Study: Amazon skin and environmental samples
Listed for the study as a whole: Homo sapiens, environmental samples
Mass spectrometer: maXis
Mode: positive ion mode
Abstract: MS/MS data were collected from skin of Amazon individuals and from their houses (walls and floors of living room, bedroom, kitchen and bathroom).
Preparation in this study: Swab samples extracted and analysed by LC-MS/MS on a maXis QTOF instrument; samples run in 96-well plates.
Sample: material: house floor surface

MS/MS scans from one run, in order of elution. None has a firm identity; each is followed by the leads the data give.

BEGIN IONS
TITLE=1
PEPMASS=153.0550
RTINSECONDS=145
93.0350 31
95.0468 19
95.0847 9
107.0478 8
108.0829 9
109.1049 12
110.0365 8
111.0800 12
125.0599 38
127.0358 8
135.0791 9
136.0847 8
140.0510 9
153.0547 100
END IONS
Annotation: Likely formula C8H8O3 ([M+H]+, ion C8H9O3+).

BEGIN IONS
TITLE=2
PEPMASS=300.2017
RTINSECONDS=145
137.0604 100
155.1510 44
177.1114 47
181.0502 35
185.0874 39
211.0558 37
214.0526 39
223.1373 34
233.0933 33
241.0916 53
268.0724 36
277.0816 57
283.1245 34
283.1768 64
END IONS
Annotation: Best ion formula, uncertain: C12H30NO7+. This scan alone may not settle the call. Some main peaks are unassigned, so the spectrum may be mixed.

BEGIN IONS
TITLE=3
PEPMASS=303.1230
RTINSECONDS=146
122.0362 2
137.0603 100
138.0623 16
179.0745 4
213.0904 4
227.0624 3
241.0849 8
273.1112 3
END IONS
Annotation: Likely formula C17H18O5 ([M+H]+, ion C17H19O5+). This scan alone may not settle the call.
Annotated peaks: 241.0849 C15H13O3+ loss of C2H6O2; 213.0904 C14H13O2+ loss of C3H6O3; 137.0603 C8H9O2+

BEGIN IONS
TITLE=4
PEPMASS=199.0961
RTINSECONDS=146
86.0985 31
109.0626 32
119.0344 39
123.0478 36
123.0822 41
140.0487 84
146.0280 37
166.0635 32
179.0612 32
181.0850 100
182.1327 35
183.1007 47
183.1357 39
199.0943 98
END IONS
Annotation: Losses from the precursor: H2O to 181.0850.

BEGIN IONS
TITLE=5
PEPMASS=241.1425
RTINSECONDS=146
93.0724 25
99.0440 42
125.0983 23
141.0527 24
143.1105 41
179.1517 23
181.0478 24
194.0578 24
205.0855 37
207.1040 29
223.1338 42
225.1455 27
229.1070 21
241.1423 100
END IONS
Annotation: Best ion formula, uncertain: C13H21O4+. This scan alone may not settle the call. Some main peaks are unassigned, so the spectrum may be mixed.

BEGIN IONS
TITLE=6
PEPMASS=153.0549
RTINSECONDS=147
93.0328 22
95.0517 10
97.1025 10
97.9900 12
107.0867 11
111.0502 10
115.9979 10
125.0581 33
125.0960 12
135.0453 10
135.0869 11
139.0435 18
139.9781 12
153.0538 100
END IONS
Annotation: Likely formula C8H8O3 ([M+H]+, ion C8H9O3+).

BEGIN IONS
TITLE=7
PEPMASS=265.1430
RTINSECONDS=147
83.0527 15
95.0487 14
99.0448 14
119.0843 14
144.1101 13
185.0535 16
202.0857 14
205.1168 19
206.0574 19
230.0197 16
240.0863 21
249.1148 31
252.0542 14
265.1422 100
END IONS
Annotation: Best ion formula, uncertain: C15H21O4+. Some main peaks are unassigned, so the spectrum may be mixed.

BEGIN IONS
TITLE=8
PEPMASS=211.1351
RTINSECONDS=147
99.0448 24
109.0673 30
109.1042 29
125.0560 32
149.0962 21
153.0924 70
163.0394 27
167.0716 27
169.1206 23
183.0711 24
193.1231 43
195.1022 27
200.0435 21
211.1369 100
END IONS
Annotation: Losses from the precursor: H2O to 193.1231. Low-mass fragments fit 99.0448 C5H7O2+.

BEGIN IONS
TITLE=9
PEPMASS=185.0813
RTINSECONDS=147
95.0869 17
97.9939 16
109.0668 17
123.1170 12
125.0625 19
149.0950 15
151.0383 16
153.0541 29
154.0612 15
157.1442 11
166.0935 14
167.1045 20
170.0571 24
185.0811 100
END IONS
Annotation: The ion is C9H13O4+.

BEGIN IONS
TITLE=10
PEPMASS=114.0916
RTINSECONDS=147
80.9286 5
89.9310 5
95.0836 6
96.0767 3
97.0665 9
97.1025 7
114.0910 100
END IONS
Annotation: Best ion formula, uncertain: C6H12NO+.

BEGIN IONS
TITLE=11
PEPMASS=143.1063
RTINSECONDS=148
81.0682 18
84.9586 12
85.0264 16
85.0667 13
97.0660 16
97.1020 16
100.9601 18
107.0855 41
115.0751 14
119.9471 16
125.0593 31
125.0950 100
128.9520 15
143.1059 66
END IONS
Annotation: The ion is C8H15O2+. This scan alone may not settle the call.

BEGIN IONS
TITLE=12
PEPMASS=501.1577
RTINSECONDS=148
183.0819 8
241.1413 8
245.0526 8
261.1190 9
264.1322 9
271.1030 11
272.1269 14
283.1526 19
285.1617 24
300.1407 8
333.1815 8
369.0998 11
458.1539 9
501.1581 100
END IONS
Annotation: Best ion formula, uncertain: C20H30NaO13+. Another ion of the same compound would help confirm this.

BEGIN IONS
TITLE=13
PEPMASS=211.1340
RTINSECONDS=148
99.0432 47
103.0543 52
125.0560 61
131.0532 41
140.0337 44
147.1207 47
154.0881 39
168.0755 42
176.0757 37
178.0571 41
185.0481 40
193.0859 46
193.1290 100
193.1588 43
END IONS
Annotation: No confident match or formula.

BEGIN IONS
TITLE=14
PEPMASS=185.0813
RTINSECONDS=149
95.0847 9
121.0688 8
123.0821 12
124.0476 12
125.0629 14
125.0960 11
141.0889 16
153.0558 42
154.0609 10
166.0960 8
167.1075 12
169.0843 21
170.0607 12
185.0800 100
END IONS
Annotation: The ion is C9H13O4+. This scan alone may not settle the call.

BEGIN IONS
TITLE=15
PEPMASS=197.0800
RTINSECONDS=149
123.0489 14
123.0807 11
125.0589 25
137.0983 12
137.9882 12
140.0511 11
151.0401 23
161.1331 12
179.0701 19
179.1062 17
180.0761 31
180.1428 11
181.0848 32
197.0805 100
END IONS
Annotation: Best ion formula, uncertain: C10H13O4+.

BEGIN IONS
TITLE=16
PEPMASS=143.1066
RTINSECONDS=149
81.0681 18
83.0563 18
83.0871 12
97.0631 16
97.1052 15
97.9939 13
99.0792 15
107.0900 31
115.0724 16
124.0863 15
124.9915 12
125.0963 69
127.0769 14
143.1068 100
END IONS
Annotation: Likely formula C8H14O2 ([M+H]+, ion C8H15O2+).

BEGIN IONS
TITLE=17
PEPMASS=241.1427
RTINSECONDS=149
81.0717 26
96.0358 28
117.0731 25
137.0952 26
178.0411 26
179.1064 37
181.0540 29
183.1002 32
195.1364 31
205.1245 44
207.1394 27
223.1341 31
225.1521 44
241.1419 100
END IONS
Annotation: Best ion formula, uncertain: C13H21O4+. This scan alone may not settle the call.

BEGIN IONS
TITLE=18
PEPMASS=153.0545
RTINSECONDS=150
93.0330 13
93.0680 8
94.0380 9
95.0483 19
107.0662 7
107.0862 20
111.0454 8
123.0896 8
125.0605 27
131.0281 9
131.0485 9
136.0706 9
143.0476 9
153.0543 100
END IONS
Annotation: The ion is C8H9O3+.

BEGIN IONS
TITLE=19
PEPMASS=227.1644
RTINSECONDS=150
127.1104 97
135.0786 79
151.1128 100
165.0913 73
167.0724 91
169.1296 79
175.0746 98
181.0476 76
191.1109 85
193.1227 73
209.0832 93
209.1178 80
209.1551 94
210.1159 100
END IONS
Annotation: The ion is C13H23O3+. Some main peaks are unassigned, so the spectrum may be mixed.

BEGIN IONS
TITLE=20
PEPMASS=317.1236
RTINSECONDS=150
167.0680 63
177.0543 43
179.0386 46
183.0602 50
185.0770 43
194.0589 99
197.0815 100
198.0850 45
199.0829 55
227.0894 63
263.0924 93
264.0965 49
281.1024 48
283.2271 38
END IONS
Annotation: Best ion formula, uncertain: C14H21O8+. Some main peaks are unassigned, so the spectrum may be mixed.

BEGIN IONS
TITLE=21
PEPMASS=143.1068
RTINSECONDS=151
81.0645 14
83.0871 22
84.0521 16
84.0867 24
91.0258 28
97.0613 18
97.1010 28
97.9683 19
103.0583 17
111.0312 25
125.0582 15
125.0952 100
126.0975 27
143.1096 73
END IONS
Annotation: Losses from the precursor: H2O to 125.0952, CH2O2 to 97.1010. Ranked ion formulas (unconfirmed): C8H15O2+ (score 0.62, explains 21%). The first would be C8H14O2 as [M+H]+. If C8H15O2+: fragments: 125.0952 C8H13O+, 97.1010 C7H13+.

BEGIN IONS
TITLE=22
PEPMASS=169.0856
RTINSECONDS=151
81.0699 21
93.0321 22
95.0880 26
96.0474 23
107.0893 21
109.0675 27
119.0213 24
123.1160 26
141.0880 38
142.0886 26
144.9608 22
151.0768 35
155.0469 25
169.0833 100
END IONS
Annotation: Low-mass fragments fit 81.0699 C6H9+.

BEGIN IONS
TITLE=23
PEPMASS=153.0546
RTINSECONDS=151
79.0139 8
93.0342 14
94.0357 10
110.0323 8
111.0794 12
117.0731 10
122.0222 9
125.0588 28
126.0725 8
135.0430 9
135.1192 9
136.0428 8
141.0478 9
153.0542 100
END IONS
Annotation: The ion is C8H9O3+.

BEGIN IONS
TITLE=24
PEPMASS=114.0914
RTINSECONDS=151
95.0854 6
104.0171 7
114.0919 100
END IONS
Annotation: Best ion formula, uncertain: C6H12NO+.

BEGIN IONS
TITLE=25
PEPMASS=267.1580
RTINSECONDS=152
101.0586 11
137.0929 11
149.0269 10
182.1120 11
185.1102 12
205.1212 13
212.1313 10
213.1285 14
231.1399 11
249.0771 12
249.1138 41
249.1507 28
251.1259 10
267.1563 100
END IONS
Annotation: Unassigned.

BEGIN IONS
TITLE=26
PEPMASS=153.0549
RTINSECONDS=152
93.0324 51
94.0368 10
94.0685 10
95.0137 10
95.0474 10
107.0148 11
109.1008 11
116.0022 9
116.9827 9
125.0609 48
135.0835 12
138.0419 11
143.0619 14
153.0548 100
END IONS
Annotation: The ion is C8H9O3+.

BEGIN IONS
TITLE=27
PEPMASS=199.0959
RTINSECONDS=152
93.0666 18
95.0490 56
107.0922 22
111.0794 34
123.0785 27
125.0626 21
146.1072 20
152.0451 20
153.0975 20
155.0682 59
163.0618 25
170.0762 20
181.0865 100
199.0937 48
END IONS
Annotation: Best ion formula, uncertain: C10H15O4+.

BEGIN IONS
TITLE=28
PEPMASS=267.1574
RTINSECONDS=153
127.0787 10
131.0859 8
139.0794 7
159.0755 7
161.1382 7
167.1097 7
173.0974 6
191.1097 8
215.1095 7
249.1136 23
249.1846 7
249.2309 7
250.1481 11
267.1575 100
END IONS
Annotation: No confident match or formula.

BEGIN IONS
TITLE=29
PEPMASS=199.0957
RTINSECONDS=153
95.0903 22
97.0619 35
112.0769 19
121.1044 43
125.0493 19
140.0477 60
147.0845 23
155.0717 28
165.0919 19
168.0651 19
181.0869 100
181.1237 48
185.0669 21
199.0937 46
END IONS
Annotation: The ion is C10H15O4+. This scan alone may not settle the call. Some main peaks are unassigned, so the spectrum may be mixed.
